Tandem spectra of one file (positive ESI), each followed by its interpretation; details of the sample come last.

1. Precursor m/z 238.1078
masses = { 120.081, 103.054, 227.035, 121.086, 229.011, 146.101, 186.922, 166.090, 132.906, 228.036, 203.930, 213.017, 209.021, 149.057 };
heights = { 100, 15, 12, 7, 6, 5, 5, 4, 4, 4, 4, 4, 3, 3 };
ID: Candidate ion formulas, none certain: C12H16NO4+, score 0.25. Low-mass fragments fit 120.081 C8H10N+, 103.054 C8H7+. Often a marker: 120.081 (phenylalanine immonium); isomers are possible. It comes off at 184 s.

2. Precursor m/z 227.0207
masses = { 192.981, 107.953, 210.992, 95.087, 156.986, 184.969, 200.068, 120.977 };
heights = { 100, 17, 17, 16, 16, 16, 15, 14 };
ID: Reads as inorganic or metal-containing ion. It comes off at 145 s.

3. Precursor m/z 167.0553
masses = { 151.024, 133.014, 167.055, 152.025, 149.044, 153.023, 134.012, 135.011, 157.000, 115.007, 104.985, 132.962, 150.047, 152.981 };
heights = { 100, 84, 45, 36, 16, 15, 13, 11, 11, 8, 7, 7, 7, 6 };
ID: Neutral losses: H2O to 149.044. Low-mass fragments fit 149.044 C5H9O5+. It comes off at 185 s.

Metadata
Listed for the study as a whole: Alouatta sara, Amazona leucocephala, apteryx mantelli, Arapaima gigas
Acquired on: maXis
Extract: methanol, 6x diluted
Method: Kinetex Polar C18, qTOF maXis, positive mode
Title: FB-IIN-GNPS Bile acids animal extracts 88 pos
Keywords: bile acids, animal extract
Repository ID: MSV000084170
